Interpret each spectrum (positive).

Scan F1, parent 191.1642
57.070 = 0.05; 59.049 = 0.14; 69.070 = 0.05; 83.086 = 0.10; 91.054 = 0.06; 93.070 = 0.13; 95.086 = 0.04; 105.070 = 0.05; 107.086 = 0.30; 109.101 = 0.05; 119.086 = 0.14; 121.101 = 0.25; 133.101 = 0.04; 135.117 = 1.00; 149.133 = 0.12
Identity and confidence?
Likely formula C10H22O3 ([M+H]+, ion C10H23O3+). RT 19.0 min.

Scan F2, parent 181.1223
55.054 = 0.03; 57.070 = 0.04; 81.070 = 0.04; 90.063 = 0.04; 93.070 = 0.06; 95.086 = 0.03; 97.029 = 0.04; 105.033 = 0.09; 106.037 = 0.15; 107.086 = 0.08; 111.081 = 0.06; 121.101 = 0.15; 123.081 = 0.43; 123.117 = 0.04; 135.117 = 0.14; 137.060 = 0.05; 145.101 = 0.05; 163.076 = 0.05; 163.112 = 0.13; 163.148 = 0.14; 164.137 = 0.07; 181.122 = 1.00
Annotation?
Likely formula C11H16O2 ([M+H]+, ion C11H17O2+). RT 19.1 min.
Annotated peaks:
- m/z 55.054 C4H7+
- m/z 57.070 C4H9+
- m/z 81.070 C6H9+
- m/z 93.070 C7H9+
- m/z 95.086 C7H11+
- m/z 97.029 C5H5O2+
- m/z 107.086 C8H11+
- m/z 111.081 C7H11O+
- m/z 121.101 C9H13+
- m/z 123.081 C8H11O+
- m/z 123.117 C9H15+
- m/z 135.117 C10H15+
- m/z 137.060 C8H9O2+
- m/z 145.101 C11H13+
- m/z 163.112 C11H15O+
- m/z 181.122 C11H17O2+ (precursor)

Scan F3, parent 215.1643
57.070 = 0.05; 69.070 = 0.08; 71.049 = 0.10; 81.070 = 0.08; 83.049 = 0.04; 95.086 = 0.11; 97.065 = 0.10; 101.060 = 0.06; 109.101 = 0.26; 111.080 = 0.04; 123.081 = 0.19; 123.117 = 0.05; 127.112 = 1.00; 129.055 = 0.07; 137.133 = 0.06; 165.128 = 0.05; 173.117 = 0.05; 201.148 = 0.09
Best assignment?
Likely formula C12H22O3 ([M+H]+, ion C12H23O3+). RT 19.0 min.
Annotated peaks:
- m/z 57.070 C4H9+
- m/z 69.070 C5H9+
- m/z 71.049 C4H7O+
- m/z 81.070 C6H9+
- m/z 83.049 C5H7O+
- m/z 95.086 C7H11+
- m/z 97.065 C6H9O+
- m/z 101.060 C5H9O2+
- m/z 109.101 C8H13+
- m/z 111.080 C7H11O+
- m/z 123.117 C9H15+
- m/z 127.112 C8H15O+
- m/z 129.055 C6H9O3+
- m/z 137.133 C10H17+
- m/z 165.128 C11H17O+
- m/z 173.117 C9H17O3+
- m/z 201.148 C11H21O3+

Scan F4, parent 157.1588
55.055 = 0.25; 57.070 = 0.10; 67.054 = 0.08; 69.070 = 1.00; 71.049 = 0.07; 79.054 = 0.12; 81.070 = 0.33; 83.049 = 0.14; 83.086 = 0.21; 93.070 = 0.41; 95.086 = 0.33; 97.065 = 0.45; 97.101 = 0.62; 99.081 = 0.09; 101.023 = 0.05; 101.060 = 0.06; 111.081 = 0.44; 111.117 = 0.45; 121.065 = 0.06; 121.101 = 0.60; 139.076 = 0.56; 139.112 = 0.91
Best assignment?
Likely formula C10H20O ([M+H]+, ion C10H21O+). RT 18.8 min.

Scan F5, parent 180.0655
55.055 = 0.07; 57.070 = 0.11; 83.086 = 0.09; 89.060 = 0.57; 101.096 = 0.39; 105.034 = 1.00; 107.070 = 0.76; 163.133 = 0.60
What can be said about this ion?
Composition C9H10NO3+; not identified further. Some main peaks are unassigned, so the spectrum may be mixed. RT 19.1 min.

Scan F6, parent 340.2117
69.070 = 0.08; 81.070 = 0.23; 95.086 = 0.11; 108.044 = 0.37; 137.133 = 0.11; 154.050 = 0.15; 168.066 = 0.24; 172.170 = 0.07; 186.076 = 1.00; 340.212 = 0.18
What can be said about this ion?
Likely formula C18H29NO5 ([M+H]+, ion C18H30NO5+). RT 19.2 min.
Annotated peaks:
- m/z 69.070 C5H9+
- m/z 81.070 C6H9+
- m/z 95.086 C7H11+
- m/z 108.044 C6H6NO+
- m/z 137.133 C10H17+
- m/z 154.050 C7H8NO3+
- m/z 168.066 C8H10NO3+
- m/z 172.170 C10H22NO+
- m/z 186.076 C8H12NO4+
- m/z 340.212 C18H30NO5+ (precursor)

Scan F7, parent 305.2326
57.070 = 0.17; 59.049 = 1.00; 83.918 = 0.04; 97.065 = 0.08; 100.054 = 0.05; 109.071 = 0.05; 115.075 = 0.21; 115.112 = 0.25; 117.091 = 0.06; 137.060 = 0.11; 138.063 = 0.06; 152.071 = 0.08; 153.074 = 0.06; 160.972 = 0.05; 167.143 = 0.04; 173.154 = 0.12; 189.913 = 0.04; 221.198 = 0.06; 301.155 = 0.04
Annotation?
Likely formula C16H32O5 ([M+H]+, ion C16H33O5+). RT 18.8 min.
Annotated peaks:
- m/z 57.070 C4H9+
- m/z 59.049 C3H7O+
- m/z 97.065 C6H9O+
- m/z 115.075 C6H11O2+
- m/z 115.112 C7H15O+
- m/z 117.091 C6H13O2+
- m/z 137.060 C8H9O2+
- m/z 167.143 C11H19O+
- m/z 173.154 C10H21O2+

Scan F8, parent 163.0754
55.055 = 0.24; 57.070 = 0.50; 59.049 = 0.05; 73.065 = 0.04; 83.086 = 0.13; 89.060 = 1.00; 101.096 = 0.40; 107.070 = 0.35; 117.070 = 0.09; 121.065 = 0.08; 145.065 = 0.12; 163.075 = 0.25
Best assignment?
Composition C10H11O2+; not identified further. RT 18.8 min.

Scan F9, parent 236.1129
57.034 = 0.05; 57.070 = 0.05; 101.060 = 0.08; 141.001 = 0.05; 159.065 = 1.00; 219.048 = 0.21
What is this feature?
[M+NH4]+ of C9H14O6, probably triacetin, CC(=O)OCC(COC(C)=O)OC(C)=O. RT 19.0 min.
Candidates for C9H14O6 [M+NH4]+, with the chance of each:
- triacetin, CC(=O)OCC(COC(C)=O)OC(C)=O, p=80%
- 1,1-diacetyloxypropan-2-yl acetate, CC(=O)OC(C)C(OC(C)=O)OC(C)=O, p=8%
- something else, p=12%
Annotated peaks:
- m/z 57.034 C3H5O+
- m/z 57.070 C4H9+
- m/z 101.060 C5H9O2+
- m/z 159.065 C7H11O4+

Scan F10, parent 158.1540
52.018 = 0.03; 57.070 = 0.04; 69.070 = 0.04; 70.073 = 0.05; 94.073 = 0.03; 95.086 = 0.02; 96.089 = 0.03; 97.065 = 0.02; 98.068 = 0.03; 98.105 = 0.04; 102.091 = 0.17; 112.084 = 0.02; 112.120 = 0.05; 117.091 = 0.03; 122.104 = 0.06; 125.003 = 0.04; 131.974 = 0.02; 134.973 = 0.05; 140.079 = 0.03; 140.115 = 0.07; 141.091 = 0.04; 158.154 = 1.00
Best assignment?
Likely formula C9H19NO ([M+H]+, ion C9H20NO+). RT 19.1 min.

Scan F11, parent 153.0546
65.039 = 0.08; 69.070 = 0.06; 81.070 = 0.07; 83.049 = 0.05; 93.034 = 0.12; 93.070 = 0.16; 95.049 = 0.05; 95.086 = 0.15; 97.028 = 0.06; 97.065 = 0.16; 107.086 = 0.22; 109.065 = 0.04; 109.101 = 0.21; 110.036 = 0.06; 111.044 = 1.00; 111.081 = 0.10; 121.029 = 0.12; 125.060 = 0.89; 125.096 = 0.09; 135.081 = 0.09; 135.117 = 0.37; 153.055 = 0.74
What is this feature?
Likely formula C8H8O3 ([M+H]+, ion C8H9O3+). RT 18.8 min.
Annotated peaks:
- m/z 65.039 C5H5+
- m/z 69.070 C5H9+
- m/z 81.070 C6H9+
- m/z 83.049 C5H7O+
- m/z 93.034 C6H5O+
- m/z 95.049 C6H7O+
- m/z 97.028 C5H5O2+
- m/z 97.065 C6H9O+
- m/z 109.065 C7H9O+
- m/z 111.044 C6H7O2+
- m/z 121.029 C7H5O2+
- m/z 125.060 C7H9O2+
- m/z 153.055 C8H9O3+ (precursor)

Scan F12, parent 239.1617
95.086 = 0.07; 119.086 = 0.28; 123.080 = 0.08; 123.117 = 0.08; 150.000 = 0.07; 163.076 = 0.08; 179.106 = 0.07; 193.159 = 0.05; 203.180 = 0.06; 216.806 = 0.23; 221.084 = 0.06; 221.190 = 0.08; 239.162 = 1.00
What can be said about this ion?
Composition C12H24NaO3+; not identified further. Another ion of the same compound would help confirm this. RT 18.8 min.

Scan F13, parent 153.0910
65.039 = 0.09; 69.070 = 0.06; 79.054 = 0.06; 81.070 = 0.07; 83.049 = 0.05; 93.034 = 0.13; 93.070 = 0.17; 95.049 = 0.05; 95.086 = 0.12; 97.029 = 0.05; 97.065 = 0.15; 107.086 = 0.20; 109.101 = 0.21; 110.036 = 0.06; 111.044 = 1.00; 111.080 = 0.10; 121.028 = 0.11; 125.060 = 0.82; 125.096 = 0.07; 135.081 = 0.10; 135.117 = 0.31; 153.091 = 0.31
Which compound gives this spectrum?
Best ion formula, uncertain: C9H13O2+. Possibly formed in the source. RT 18.9 min.
Annotated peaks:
- m/z 65.039 C5H5+
- m/z 69.070 C5H9+
- m/z 79.054 C6H7+
- m/z 81.070 C6H9+
- m/z 83.049 C5H7O+
- m/z 93.034 C6H5O+
- m/z 93.070 C7H9+
- m/z 95.049 C6H7O+
- m/z 95.086 C7H11+
- m/z 97.029 C5H5O2+
- m/z 97.065 C6H9O+
- m/z 107.086 C8H11+
- m/z 109.101 C8H13+
- m/z 111.044 C6H7O2+
- m/z 111.080 C7H11O+
- m/z 125.060 C7H9O2+
- m/z 125.096 C8H13O+
- m/z 135.081 C9H11O+
- m/z 153.091 C9H13O2+ (precursor)

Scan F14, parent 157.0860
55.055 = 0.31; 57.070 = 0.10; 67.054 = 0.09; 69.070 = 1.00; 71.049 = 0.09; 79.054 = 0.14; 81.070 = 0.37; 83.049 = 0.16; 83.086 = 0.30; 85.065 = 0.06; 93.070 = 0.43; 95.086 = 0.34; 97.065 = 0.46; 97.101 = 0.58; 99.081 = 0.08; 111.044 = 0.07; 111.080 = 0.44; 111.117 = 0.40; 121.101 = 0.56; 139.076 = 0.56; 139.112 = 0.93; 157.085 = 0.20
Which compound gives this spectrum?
Likely formula C8H12O3 ([M+H]+, ion C8H13O3+). RT 19.0 min.
Annotated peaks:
- m/z 55.055 C4H7+
- m/z 57.070 C4H9+
- m/z 67.054 C5H7+
- m/z 69.070 C5H9+
- m/z 71.049 C4H7O+
- m/z 79.054 C6H7+
- m/z 81.070 C6H9+
- m/z 83.049 C5H7O+
- m/z 83.086 C6H11+
- m/z 85.065 C5H9O+
- m/z 93.070 C7H9+
- m/z 95.086 C7H11+
- m/z 97.065 C6H9O+
- m/z 99.081 C6H11O+
- m/z 111.044 C6H7O2+
- m/z 111.080 C7H11O+
- m/z 139.076 C8H11O2+
- m/z 157.085 C8H13O3+ (precursor)

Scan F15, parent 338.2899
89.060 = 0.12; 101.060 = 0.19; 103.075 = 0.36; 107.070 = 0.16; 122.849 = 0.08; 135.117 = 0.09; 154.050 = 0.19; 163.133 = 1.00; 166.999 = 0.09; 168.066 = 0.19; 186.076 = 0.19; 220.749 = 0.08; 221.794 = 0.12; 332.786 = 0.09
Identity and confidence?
Low-mass fragments fit 163.133 C8H19O3+, 135.117 C10H15+, 107.070 C4H11O3+, 103.075 C5H11O2+, 101.060 C5H9O2+, 89.060 C4H9O2+. No confident formula. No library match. RT 19.2 min.

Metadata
Acquired on: Q Exactive HF
Study design: Interlaboratory comparison of LC-MS/MS analysis of marine dissolved organic matter (DOM) and an algae extract. Samples include an algae extract, a marine DOM sample, and mixtures of the two at different ratios, with QC mix and water blanks.
Preparation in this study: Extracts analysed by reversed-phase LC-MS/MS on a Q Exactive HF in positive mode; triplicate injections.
Sample metadata: method: positive mode LC-MS/MS, Q Exactive HF; run type: pooled QC
Data set: DOM Interlab-LCMS 2021 - Lab24
